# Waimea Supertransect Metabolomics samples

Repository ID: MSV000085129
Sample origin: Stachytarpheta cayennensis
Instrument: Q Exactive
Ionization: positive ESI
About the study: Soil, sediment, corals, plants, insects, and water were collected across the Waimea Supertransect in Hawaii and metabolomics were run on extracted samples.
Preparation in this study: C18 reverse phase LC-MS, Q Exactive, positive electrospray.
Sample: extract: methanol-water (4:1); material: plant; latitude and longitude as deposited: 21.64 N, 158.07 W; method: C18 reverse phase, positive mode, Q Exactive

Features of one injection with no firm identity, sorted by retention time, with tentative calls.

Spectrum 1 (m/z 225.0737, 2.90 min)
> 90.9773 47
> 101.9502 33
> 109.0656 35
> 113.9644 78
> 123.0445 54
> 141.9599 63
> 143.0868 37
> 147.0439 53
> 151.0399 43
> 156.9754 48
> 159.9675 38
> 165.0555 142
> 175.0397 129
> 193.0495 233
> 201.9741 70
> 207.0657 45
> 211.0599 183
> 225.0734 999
Formula: undetermined. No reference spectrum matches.

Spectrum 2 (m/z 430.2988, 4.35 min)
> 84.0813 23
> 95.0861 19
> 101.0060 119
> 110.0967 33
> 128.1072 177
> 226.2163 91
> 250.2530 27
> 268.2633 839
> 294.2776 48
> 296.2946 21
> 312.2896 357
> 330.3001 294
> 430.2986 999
Tentative formulas, best first: C23H44NO4S+ (score 0.83, explains 91%). If right, neutral C23H43NO4S, [M+H]+. Assuming C23H44NO4S+: main product ions: 330.3001 C19H40NO3+, 312.2896 C19H38NO2+, 268.2633 C17H34NO+, 226.2163 C14H28NO+, 128.1072 C7H14NO+, 101.0060 C4H5OS+. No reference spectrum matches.

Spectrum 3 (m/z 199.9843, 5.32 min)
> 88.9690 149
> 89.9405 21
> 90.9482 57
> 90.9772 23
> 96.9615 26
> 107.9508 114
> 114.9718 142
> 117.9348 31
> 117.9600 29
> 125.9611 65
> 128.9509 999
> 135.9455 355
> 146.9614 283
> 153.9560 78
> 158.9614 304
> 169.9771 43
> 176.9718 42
Reads as inorganic or metal-containing ion.

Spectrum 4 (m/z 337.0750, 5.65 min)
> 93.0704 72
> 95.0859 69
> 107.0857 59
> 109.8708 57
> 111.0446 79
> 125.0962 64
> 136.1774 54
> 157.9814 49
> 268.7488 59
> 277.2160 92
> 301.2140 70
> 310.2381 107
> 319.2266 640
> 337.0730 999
Formula: undetermined. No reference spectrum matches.

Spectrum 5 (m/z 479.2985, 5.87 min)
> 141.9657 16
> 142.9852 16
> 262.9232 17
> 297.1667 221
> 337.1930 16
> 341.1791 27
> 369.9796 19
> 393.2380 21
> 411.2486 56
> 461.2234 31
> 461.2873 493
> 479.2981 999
Formula: undetermined. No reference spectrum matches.

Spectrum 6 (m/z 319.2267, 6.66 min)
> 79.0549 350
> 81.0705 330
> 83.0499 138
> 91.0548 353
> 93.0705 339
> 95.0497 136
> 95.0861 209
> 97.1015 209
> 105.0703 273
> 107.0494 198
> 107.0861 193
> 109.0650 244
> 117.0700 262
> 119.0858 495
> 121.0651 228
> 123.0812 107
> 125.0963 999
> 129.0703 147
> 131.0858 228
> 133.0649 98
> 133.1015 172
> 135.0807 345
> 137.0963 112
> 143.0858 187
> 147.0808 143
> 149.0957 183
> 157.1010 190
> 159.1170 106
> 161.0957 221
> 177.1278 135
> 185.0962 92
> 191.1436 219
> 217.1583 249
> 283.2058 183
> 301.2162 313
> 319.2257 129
Tentatively the lipid FA 20:5;O (C20H30O3, [M+H]+).
Peak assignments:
  79.0549 C6H7+
  81.0705 C6H9+
  83.0499 C5H7O+
  91.0548 C7H7+
  93.0705 C7H9+
  95.0497 C6H7O+
  95.0861 C7H11+
  97.1015 C7H13+
  105.0703 C8H9+
  107.0494 C7H7O+
  107.0861 C8H11+
  109.0650 C7H9O+
  117.0700 C9H9+
  119.0858 C9H11+
  121.0651 C8H9O+
  123.0812 C8H11O+
  125.0963 C8H13O+
  129.0703 C10H9+
  131.0858 C10H11+
  133.0649 C9H9O+
  133.1015 C10H13+
  135.0807 C9H11O+
  137.0963 C9H13O+
  143.0858 C11H11+
  147.0808 C10H11O+
  149.0957 C10H13O+
  157.1010 C12H13+
  159.1170 C12H15+
  161.0957 C11H13O+
  177.1278 C12H17O+
  191.1436 C13H19O+
  217.1583 C15H21O+
  283.2058 C20H27O+
  301.2162 C20H29O2+
  319.2257 C20H31O3+ precursor

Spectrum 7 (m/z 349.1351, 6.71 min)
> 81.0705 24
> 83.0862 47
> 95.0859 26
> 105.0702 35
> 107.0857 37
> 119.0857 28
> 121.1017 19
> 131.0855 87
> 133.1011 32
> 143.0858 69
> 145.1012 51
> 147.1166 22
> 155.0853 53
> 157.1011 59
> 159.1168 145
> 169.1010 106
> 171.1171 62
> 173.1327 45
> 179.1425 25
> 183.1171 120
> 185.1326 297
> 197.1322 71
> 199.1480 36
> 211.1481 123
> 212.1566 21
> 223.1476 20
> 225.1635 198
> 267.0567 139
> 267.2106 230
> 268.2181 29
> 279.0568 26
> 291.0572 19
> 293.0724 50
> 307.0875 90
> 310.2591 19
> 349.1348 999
Precursor loses C4H8 to 293.0724. Formula: undetermined. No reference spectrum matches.

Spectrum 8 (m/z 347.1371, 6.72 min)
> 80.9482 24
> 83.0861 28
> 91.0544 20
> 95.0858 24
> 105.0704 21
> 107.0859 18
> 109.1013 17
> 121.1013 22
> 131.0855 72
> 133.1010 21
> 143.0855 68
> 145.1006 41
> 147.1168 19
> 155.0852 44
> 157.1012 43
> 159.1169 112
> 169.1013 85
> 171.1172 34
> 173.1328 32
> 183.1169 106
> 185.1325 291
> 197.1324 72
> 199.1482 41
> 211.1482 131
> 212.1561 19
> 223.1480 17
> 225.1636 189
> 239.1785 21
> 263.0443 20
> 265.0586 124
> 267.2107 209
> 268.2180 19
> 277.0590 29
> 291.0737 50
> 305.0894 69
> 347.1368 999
Formula: undetermined. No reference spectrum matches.

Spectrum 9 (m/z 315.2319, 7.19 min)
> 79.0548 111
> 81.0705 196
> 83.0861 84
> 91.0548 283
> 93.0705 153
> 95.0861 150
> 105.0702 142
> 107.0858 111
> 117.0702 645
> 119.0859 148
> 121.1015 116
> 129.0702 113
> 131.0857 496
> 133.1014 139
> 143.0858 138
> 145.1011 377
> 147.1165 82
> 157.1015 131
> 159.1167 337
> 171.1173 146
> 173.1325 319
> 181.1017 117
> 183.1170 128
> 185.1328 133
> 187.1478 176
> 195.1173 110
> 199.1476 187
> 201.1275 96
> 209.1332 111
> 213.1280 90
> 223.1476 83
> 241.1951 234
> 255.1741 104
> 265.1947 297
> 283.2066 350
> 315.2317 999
Tentatively the lipid FA 20:5;O methyl ester (C21H32O3, [M+H-H2O]+).
Peak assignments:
  79.0548 C6H7+
  81.0705 C6H9+
  83.0861 C6H11+
  91.0548 C7H7+
  93.0705 C7H9+
  95.0861 C7H11+
  105.0702 C8H9+
  107.0858 C8H11+
  117.0702 C9H9+
  119.0859 C9H11+
  121.1015 C9H13+
  129.0702 C10H9+
  131.0857 C10H11+
  133.1014 C10H13+
  143.0858 C11H11+
  145.1011 C11H13+
  147.1165 C11H15+
  157.1015 C12H13+
  159.1167 C12H15+
  171.1173 C13H15+
  173.1325 C13H17+
  183.1170 C14H15+
  185.1328 C14H17+
  187.1478 C14H19+
  201.1275 C14H17O+
  213.1280 C15H17O+
  241.1951 C18H25+
  255.1741 C18H23O+
  265.1947 C20H25+
  283.2066 C20H27O+
  315.2317 C21H31O2+ precursor
